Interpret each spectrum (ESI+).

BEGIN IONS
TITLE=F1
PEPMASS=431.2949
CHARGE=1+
81.0701 75 C6H9+
91.0543 69 C7H7+
93.0700 138 C7H9+
95.0856 140 C7H11+
105.0700 159 C8H9+
107.0856 142 C8H11+
109.1012 68 C8H13+
119.0856 231 C9H11+
121.1012 125
131.0856 137 C10H11+
133.0649 999 C9H9O+
133.1011 126 C10H13+
135.0804 86 C9H11O+
137.0962 94 C9H13O+
139.1118 80 C9H15O+
143.0856 103 C11H11+
145.1013 164 C11H13+
147.0805 80 C10H11O+
147.1169 99 C11H15+
157.1013 173 C12H13+
159.1170 88 C12H15+
161.0962 140 C11H13O+
169.1014 66 C13H13+
171.1169 80 C13H15+
185.1326 110 C14H17+
197.1324 72 C15H17+
203.1432 430 C14H19O+
209.1326 92 C16H17+
END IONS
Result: Ion C30H39O2+, likely [M+H]+ of C30H38O2; structure open. RT 471 s.
Structure candidates for C30H38O2 [M+H]+, most likely first: 0.14 CC(C=O)=CC=CC(C)=CC=CC=C(C)C=CC=C(C)C=CC1=C(C)C(=O)CCC1(C)C (in silico) | 0.86 not listed

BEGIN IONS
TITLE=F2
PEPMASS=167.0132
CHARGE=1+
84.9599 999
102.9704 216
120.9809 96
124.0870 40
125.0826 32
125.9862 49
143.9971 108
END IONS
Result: Likely inorganic or metal-containing ion. RT 474 s.

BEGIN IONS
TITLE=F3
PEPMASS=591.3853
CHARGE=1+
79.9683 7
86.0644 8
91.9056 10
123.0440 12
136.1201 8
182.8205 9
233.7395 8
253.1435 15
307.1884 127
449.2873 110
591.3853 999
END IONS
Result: Ranked ion formulas (unconfirmed): C32H56NaO8+ 0.20. Small ions: 123.0440 C7H7O2+. RT 510 s.

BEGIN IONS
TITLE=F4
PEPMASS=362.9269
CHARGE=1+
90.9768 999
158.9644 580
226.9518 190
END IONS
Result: Likely salt cluster ion: C5H5O10Na6+. RT 507 s.

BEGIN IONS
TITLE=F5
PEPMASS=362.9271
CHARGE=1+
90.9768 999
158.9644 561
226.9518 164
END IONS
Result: Likely salt cluster ion: C5H5O10Na6+. RT 530 s.

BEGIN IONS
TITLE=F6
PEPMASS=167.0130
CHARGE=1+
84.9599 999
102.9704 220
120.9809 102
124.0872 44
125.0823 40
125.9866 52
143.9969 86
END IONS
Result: Likely inorganic or metal-containing ion. RT 486 s.

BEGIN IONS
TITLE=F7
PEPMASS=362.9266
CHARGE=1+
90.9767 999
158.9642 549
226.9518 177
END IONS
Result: Likely inorganic or metal-containing ion. RT 470 s.

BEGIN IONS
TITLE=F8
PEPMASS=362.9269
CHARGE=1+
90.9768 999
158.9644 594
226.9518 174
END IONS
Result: Likely salt cluster ion: C5H5O10Na6+. RT 514 s.

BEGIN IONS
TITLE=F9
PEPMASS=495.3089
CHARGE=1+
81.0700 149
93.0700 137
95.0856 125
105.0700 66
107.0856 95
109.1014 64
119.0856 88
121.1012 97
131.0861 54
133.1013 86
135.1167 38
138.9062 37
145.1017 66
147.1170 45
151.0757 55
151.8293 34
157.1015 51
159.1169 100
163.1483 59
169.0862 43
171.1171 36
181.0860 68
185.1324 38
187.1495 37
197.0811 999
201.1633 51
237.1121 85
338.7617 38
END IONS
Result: Ranked ion formulas (unconfirmed): C24H48O8P+ 0.38. Small ions: 163.1483 C12H19+, 159.1169 C12H15+, 157.1015 C12H13+, 151.0757 C9H11O2+, 145.1017 C11H13+, 133.1013 C10H13+, 131.0861 C10H11+, 119.0856 C9H11+, 109.1014 C8H13+, 107.0856 C8H11+, 105.0700 C8H9+, 95.0856 C7H11+, 93.0700 C7H9+, 81.0700 C6H9+. RT 503 s.

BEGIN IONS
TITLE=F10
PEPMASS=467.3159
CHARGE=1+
85.0651 96 C5H9O+
93.0701 77 C7H9+
95.0856 169 C7H11+
105.0703 78 C8H9+
107.0856 77 C8H11+
109.1010 116 C8H13+
119.0858 118 C9H11+
121.1012 106
123.0806 96 C8H11O+
133.1007 97 C10H13+
135.1170 78 C10H15+
145.1014 135 C11H13+
151.0755 782 C9H11O2+
159.1175 82 C12H15+
161.1329 74 C12H17+
165.0913 72 C10H13O2+
171.1162 84 C13H15+
175.1479 83 C13H19+
185.1332 71 C14H17+
187.1480 103 C14H19+
189.0915 102 C12H13O2+
191.1070 254 C12H15O2+
199.1484 70 C15H19+
217.1226 163 C14H17O2+
281.2280 75
299.2366 74 C21H31O+
399.2363 111
399.2846 999
END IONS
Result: The ion is C30H43O4+. RT 468 s.

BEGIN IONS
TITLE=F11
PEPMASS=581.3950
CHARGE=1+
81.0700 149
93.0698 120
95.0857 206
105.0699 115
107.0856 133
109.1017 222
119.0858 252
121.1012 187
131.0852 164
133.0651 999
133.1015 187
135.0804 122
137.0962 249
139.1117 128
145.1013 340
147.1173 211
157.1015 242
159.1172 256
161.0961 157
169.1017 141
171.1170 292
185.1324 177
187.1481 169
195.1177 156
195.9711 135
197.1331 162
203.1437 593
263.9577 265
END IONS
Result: Ranked ion formulas (unconfirmed): C35H53N2O5+ 0.45. Small ions: 171.1170 C13H15+, 169.1017 C13H13+, 159.1172 C12H15+, 157.1015 C12H13+, 147.1173 C11H15+, 145.1013 C11H13+, 139.1117 C9H15O+, 137.0962 C9H13O+, 135.0804 C9H11O+, 133.1015 C10H13+, 131.0852 C10H11+, 119.0858 C9H11+, 109.1017 C8H13+, 107.0856 C8H11+, 105.0699 C8H9+, 95.0857 C7H11+, 93.0698 C7H9+, 81.0700 C6H9+. RT 506 s.

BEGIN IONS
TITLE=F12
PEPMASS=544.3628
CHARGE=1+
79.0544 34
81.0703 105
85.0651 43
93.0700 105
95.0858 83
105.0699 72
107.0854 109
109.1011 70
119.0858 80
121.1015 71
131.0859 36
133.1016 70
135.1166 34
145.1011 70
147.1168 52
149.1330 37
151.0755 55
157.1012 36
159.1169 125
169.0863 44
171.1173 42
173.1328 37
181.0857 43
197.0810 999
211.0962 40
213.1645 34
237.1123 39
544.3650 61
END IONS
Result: Ranked ion formulas (unconfirmed): C32H50NO6+ 0.59. Under C32H50NO6+: fragments: 211.0962 C11H15O4+, 197.0810 C10H13O4+, 181.0857 C10H13O3+, 171.1173 C13H15+, 169.0863 C9H13O3+, 159.1169 C12H15+, 151.0755 C9H11O2+, 147.1168 C11H15+, 145.1011 C11H13+, 133.1016 C10H13+, 119.0858 C9H11+, 109.1011 C8H13+, 107.0854 C8H11+, 105.0699 C8H9+, 95.0858 C7H11+, 93.0700 C7H9+, 85.0651 C5H9O+, 81.0703 C6H9+. RT 503 s.

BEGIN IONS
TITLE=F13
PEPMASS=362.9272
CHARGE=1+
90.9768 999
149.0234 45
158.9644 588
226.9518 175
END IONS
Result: Likely salt cluster ion: C5H5O10Na6+. RT 502 s.

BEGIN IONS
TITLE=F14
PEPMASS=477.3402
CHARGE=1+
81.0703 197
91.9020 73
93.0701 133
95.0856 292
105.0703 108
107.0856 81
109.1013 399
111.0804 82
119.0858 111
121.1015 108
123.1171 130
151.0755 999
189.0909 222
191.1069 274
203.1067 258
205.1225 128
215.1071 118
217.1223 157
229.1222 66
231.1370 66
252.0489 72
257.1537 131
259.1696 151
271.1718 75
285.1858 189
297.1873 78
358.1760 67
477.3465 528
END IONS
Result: Ranked ion formulas (unconfirmed): C29H49O3S+ 0.50. Small ions: 123.1171 C9H15+, 119.0858 C9H11+, 111.0804 C7H11O+, 109.1013 C8H13+, 107.0856 C8H11+, 105.0703 C8H9+, 95.0856 C7H11+, 93.0701 C7H9+, 81.0703 C6H9+. RT 488 s.

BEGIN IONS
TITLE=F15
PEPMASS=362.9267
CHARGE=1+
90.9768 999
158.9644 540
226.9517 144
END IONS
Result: Likely salt cluster ion: C5H5O10Na6+. RT 519 s.

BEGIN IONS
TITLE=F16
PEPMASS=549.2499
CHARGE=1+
77.9328 20
81.0703 26 C6H9+
152.9535 25
312.1832 29
314.0423 24
448.2274 65 C31H30NO2+
476.2225 67 C32H30NO3+
477.2646 376 C31H33N4O+
488.2162 23
493.2203 36
503.2439 223 C32H31N4O2+
505.2587 185 C32H33N4O2+
521.2571 93 C32H33N4O3+
531.2373 40
549.2498 999 precursor
END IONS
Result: Tentative composition C33H33N4O4+. RT 466 s.
Structure candidates for C33H32N4O4 [M+H]+, most likely first: 0.09 C=Cc1c(C)c2cc3nc4c5c6[nH]c(cc7nc(cc1[nH]2)C(C)=C7CC)c(C)c6C(=O)OC5(O)C(=O)CCC4C3C | 0.05 C=CC1=C(C)c2cc3[nH]c(c4c5[nH]c(cc6nc(cc1n2)C(C)=C6CC)c(C)c5C(=O)OC4=O)C(CCC=O)C3C (in silico) | 0.86 not listed

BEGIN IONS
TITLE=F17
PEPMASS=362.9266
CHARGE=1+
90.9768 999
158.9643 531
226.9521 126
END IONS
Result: Likely salt cluster ion: C5H5O10Na6+. RT 464 s.

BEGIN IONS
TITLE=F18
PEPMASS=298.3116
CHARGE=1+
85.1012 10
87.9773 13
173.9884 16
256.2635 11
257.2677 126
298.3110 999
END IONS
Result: Tentative composition C19H40NO+. RT 483 s.

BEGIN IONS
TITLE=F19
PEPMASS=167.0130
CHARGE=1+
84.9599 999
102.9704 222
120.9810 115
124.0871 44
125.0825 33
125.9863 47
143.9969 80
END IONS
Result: Likely inorganic or metal-containing ion. RT 480 s.

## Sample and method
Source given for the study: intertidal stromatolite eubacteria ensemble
Mass spectrometer: Q Exactive
Preparation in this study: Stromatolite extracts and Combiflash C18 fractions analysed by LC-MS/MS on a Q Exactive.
Setting: intertidal pool
Data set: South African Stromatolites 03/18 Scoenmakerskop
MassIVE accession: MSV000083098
